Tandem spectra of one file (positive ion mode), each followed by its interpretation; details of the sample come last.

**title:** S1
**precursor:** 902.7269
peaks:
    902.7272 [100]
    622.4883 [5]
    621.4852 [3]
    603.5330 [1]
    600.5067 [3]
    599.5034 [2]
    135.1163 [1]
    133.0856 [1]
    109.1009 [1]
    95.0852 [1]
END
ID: The ion is C57H98NaO6+. Likely class: Glycerolipids. What was isolated is the M+1 isotope of that ion. Confidence 0.96. Elutes at 696 s. CE 35.

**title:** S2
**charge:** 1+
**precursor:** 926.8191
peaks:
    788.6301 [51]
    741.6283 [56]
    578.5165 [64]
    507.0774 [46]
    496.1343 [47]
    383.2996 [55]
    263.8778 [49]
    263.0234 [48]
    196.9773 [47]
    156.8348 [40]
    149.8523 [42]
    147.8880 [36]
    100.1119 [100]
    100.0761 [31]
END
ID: The ion is C59H108NO6+. A better scan would help confirm this. Elutes at 693 s. CE 35.

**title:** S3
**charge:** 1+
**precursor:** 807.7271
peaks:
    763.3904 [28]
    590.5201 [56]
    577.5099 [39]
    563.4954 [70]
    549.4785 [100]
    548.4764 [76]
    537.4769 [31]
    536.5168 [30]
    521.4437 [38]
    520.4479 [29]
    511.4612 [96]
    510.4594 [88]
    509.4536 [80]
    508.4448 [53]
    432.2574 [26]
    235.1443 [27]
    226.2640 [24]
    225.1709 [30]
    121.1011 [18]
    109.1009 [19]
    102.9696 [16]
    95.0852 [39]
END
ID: The ion is C50H96NO6+. What was isolated is the M+1 isotope of that ion. Elutes at 698 s. CE 35.

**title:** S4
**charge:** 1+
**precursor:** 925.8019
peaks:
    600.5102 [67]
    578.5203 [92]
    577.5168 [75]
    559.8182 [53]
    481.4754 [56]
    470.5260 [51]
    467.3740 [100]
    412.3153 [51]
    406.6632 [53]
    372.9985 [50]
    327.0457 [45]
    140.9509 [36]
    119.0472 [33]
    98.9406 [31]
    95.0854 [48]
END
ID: Ion formula probably C59H106NO6+. What was isolated is the M+1 isotope of that ion. Elutes at 695 s. CE 35.

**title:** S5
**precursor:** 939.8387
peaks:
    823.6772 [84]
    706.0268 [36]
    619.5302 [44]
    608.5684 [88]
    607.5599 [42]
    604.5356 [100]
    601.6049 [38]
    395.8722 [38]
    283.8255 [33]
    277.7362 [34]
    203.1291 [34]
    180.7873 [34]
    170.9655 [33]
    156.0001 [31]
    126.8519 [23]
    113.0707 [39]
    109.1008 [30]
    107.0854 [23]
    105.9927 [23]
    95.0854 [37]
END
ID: Ion formula probably C61H111O6+. A better scan would help confirm this. Some main peaks are unassigned, so the spectrum may be mixed. Elutes at 695 s. CE 35.

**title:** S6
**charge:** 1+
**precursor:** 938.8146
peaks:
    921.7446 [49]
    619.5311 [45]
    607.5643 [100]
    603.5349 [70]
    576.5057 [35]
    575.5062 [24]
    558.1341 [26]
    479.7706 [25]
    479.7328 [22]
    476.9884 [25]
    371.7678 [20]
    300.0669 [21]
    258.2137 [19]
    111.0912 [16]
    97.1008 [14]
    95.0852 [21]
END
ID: Ion formula probably C60H108NO6+. Confidence 0.77. Elutes at 699 s. CE 35.
Annotated peaks: 619.5311 C42H69NO2+• | 607.5643 C39H75O4+ | 603.5349 C39H71O4+ | 575.5062 C40H65NO+• | 97.1008 C7H13+ | 95.0852 C7H11+

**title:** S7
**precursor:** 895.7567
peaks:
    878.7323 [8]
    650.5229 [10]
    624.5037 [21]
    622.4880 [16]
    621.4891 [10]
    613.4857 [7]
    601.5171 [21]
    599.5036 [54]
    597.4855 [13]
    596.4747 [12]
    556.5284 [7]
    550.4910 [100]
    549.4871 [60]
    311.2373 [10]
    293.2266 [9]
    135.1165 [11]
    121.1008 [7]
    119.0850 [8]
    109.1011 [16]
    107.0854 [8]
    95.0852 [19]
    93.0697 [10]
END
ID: The ion is C57H100NO6+. Likely class: Glycerolipids. What was isolated is the M+1 isotope of that ion. Confidence 0.97. Elutes at 699 s. CE 35.

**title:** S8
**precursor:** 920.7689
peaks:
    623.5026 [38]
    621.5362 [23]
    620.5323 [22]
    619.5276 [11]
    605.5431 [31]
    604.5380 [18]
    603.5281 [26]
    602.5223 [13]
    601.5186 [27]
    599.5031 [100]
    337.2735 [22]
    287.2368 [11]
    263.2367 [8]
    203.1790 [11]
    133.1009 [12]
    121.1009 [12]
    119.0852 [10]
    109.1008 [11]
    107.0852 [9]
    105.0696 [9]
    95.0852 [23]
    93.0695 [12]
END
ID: Ion formula probably C59H102NO6+. The spectrum may be mixed. Elutes at 689 s. CE 35.
Annotated peaks: 623.5026 C41H67O4+ | 619.5276 C39H71O5+ | 601.5186 C39H69O4+ | 599.5031 C39H67O4+ | 337.2735 C21H37O3+ | 287.2368 C20H31O+ | 263.2367 C18H31O+ | 203.1790 C15H23+ | 133.1009 C10H13+ | 121.1009 C9H13+ | 119.0852 C9H11+ | 109.1008 C8H13+ | 107.0852 C8H11+ | 105.0696 C8H9+ | 95.0852 C7H11+ | 93.0695 C7H9+

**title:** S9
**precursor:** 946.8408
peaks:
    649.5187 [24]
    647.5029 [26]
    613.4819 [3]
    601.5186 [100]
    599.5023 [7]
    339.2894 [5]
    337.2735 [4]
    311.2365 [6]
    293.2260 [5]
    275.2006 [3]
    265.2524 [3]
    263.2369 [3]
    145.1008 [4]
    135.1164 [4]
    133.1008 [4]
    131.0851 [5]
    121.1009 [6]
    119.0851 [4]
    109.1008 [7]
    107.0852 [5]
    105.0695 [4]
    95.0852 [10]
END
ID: C59H112NO7+; most likely C59H108O7 as [M+NH4]+. No structure assigned. Likely class: Glycerolipids. A better scan would help confirm this. Confidence 0.88. The spectrum may be mixed. Elutes at 700 s. CE 35.
Annotated peaks: 601.5186 C39H69O4+ | 339.2894 C21H39O3+ | 311.2365 C22H31O+ | 293.2260 C22H29+ | 145.1008 C11H13+ | 131.0851 C10H11+ | 121.1009 C9H13+ | 119.0851 C9H11+ | 109.1008 C8H13+ | 107.0852 C8H11+ | 95.0852 C7H11+

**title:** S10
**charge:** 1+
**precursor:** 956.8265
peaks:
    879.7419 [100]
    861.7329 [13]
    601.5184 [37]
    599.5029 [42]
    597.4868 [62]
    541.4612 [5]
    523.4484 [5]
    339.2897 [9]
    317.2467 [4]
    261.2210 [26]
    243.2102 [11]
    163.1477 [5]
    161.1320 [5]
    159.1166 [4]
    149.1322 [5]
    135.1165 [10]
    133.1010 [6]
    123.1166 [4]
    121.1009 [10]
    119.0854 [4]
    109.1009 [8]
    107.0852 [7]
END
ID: Small ions: 149.1322 C11H17+, 135.1165 C10H15+, 133.1010 C10H13+, 121.1009 C9H13+, 109.1009 C8H13+, 107.0852 C8H11+. Elutes at 701 s. CE 35.

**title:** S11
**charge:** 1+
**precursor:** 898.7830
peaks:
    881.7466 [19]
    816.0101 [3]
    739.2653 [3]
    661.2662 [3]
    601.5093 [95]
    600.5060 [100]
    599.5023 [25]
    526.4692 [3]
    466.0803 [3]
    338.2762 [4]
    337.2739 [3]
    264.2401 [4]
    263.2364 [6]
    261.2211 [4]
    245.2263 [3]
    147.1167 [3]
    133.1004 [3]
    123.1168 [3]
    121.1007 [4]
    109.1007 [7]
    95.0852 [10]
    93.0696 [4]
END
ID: Ion formula probably C57H104NO6+. Elutes at 695 s. CE 35.

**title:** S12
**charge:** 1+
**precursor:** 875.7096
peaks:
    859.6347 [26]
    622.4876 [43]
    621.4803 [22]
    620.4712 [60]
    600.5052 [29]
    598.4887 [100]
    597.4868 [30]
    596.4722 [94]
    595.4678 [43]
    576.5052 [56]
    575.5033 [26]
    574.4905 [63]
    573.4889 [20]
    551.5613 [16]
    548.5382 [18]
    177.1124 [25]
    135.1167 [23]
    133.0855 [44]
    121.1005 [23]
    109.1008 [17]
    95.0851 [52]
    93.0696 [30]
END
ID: The ion is C55H96NaO6+. Likely class: Glycerolipids. Another ion of the same compound would help confirm this. Confidence 0.98. Elutes at 698 s. CE 35.
Annotated peaks: 597.4868 C39H65O4+ | 595.4678 C37H64NaO4+ | 575.5033 C37H67O4+ | 135.1167 C10H15+ | 121.1005 C9H13+ | 109.1008 C8H13+ | 95.0851 C7H11+ | 93.0696 C7H9+

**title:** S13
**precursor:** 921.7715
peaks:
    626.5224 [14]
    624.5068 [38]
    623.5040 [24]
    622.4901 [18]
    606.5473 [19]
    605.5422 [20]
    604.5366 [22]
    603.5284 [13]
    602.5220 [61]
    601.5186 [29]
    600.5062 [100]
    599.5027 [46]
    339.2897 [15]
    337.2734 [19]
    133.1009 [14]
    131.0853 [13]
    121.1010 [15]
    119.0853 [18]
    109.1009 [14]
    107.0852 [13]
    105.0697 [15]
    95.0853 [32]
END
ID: The ion is C59H102NO6+. What was isolated is the M+1 isotope of that ion. The spectrum may be mixed. Elutes at 692 s. CE 35.

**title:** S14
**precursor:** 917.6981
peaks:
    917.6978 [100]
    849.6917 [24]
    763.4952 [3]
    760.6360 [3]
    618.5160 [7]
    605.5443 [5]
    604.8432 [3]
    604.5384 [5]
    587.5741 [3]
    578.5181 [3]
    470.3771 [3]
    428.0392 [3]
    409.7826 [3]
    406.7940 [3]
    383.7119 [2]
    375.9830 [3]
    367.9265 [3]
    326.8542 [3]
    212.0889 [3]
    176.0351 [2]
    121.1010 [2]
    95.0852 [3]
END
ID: Ion formula probably C57H98KO6+. Another ion of the same compound would help confirm this. Elutes at 698 s. CE 35.

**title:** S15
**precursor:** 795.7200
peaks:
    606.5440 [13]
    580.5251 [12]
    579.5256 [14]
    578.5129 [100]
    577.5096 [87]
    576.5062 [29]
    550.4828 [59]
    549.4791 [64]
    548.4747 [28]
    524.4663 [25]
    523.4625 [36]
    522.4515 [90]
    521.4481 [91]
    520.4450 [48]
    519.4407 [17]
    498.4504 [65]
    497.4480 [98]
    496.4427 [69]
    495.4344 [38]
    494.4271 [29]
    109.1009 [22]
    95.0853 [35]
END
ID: Small ions: 109.1009 C8H13+, 95.0853 C7H11+. Elutes at 691 s. CE 35.

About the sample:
Species: Homo sapiens
Mass spectrometer: Obitrap ID-X Tribrid
Clinical group: deceased body donor
Material: tibial bone
Decomposition stage: Fresh
Method: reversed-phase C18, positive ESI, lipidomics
Time: 2-10 days (fresh, pre-placement)
Data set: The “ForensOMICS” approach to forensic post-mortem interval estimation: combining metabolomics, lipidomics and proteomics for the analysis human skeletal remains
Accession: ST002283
